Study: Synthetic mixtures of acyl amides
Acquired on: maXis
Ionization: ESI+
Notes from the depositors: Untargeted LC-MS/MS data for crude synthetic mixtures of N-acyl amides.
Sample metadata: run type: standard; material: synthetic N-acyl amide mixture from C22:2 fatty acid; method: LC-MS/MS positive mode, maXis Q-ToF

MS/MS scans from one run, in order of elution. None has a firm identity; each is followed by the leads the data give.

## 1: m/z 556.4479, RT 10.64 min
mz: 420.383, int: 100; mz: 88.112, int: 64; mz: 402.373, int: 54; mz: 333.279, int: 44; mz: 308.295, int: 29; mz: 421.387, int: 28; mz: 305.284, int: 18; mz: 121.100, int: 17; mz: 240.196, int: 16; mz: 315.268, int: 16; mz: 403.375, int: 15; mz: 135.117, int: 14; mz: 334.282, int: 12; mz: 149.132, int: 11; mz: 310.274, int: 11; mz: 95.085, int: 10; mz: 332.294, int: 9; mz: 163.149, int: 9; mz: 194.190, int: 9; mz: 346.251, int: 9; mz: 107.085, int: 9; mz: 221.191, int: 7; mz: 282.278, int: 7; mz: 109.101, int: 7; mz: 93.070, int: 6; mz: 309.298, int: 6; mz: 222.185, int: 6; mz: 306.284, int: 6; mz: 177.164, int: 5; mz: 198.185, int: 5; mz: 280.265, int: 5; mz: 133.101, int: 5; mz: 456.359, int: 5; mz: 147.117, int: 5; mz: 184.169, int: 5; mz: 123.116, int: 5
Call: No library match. Ranked ion formulas (unconfirmed): C34H58N3O3+, score 0.31. By mass alone: 163.149 C12H19+, 149.132 C11H17+, 135.117 C10H15+, 109.101 C8H13+, 107.085 C8H11+, 95.085 C7H11+, 93.070 C7H9+, 88.112 C5H14N+.

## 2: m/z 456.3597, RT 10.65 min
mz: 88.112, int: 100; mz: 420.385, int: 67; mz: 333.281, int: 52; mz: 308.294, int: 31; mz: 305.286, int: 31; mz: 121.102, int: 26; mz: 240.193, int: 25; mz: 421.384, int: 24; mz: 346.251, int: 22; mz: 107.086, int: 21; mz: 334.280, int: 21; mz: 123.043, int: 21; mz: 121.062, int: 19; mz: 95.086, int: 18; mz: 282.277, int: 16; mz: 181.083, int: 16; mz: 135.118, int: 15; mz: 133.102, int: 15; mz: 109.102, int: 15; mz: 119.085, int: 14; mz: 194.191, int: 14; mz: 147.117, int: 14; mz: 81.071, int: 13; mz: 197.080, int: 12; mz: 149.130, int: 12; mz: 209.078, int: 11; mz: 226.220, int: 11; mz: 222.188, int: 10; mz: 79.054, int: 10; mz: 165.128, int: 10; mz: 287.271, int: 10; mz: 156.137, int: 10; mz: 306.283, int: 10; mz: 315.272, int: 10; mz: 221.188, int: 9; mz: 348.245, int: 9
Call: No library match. Formula: undetermined. Precursor loses HCl to 420.385. By mass alone: 165.128 C11H17O+, 147.117 C11H15+, 121.102 C9H13+, 119.085 C9H11+, 109.102 C8H13+, 107.086 C8H11+, 95.086 C7H11+, 88.112 C5H14N+, 81.071 C6H9+, 79.054 C6H7+.

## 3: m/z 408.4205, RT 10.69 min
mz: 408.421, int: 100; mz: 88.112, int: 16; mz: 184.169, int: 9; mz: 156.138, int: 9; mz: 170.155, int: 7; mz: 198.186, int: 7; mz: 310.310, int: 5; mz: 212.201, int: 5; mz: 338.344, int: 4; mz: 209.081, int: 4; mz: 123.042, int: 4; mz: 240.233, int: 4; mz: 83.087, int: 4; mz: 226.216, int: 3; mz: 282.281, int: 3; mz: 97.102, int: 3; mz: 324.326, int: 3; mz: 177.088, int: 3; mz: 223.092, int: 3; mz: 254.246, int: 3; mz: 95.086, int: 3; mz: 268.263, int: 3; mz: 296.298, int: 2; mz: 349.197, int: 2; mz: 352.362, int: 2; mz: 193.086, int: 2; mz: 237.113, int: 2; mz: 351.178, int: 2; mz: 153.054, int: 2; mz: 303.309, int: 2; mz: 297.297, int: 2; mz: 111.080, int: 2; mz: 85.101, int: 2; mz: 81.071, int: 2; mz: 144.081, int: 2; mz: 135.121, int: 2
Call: Tentatively CCCCCCCCC=CCCCCCCCCCCCC(=O)NCCCCC or a related isomer (C27H53NO, [M+H]+).
Annotated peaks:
- 81.071 = C6H9+
- 83.087 = C6H11+
- 85.101 = C6H13+
- 88.112 = C5H14N+
- 95.086 = C7H11+
- 97.102 = C7H13+
- 111.080 = C7H11O+
- 156.138 = C9H18NO+
- 170.155 = C10H20NO+
- 184.169 = C11H22NO+
- 198.186 = C12H24NO+
- 212.201 = C13H26NO+ (loss of C14H28)
- 240.233 = C15H30NO+ (loss of C12H24)
- 268.263 = C17H34NO+ (loss of C10H20)
- 282.281 = C18H36NO+ (loss of C9H18)
- 310.310 = C20H40NO+ (loss of C7H14)
- 324.326 = C21H42NO+ (loss of C6H12)
- 338.344 = C22H44NO+ (loss of C5H10)
- 408.421 = precursor
Candidates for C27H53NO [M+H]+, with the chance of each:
- CCCCCCCCC=CCCCCCCCCCCCC(=O)NCCCCC, p=59%
- other, p=41%

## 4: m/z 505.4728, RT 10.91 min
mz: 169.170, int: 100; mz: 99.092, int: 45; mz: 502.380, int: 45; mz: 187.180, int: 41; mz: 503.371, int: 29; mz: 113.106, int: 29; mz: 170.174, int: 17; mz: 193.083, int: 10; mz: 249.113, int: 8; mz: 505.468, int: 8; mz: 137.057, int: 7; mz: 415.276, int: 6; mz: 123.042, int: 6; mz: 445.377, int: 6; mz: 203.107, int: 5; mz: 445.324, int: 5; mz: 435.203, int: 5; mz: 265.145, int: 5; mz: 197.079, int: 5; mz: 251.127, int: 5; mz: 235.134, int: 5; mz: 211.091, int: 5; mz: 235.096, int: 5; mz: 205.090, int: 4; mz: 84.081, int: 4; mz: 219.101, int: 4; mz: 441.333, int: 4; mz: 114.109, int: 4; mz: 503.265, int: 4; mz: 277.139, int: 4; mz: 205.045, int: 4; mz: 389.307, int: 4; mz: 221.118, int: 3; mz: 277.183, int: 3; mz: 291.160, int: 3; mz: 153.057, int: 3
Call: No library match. Formula: undetermined. By mass alone: 169.170 C10H21N2+, 99.092 C5H11N2+.

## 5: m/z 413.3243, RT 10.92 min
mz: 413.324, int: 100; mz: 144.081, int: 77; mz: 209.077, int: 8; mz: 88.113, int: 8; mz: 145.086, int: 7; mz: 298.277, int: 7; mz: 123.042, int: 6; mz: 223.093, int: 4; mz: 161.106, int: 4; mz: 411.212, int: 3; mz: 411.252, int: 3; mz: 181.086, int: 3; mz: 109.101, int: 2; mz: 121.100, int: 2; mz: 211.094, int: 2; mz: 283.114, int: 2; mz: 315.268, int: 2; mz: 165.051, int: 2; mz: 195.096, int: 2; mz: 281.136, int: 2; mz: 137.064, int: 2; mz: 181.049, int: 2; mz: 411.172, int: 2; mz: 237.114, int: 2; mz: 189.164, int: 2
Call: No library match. Formula: undetermined. By mass alone: 88.113 C5H14N+.

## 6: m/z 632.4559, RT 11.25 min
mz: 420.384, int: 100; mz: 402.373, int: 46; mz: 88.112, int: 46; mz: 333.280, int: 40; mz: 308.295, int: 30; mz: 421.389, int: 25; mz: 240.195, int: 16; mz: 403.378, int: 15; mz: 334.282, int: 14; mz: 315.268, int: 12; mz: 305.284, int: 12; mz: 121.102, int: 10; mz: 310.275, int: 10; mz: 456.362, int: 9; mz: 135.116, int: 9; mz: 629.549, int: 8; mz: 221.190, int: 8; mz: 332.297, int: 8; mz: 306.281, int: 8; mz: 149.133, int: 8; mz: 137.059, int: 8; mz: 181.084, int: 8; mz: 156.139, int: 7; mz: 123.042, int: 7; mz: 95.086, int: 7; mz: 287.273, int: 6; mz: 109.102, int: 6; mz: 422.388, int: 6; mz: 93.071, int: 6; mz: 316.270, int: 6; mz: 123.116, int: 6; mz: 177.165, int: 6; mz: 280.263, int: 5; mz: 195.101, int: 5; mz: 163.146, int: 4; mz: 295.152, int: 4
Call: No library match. Formula: undetermined. By mass alone: 156.139 C9H18NO+, 149.133 C11H17+, 135.116 C10H15+, 121.102 C9H13+, 109.102 C8H13+, 95.086 C7H11+, 88.112 C5H14N+.

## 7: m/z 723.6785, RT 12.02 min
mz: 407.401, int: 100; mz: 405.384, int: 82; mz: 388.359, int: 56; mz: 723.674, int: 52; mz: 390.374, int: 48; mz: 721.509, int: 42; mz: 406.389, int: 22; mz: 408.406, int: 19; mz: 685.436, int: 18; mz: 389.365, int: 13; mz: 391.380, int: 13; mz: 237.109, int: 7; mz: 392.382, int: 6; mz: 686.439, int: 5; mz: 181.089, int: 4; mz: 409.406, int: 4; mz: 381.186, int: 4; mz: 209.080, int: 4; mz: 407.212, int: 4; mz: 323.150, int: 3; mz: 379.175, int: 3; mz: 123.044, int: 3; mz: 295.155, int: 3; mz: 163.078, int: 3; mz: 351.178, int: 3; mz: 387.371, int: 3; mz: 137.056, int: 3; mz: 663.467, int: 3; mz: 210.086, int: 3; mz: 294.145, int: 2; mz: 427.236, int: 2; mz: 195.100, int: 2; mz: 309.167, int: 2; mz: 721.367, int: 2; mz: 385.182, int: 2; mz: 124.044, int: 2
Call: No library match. Ranked ion formulas (unconfirmed): C48H87N2O2+, score 0.21.

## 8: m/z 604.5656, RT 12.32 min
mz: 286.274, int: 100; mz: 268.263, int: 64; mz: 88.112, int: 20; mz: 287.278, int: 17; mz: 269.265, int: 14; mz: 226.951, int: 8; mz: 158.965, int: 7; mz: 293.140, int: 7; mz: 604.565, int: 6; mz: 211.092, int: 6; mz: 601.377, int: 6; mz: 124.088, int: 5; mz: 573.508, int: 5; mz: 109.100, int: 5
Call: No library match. Ranked ion formulas (unconfirmed): C39H74NO3+, score 0.34. By mass alone: 88.112 C5H14N+.
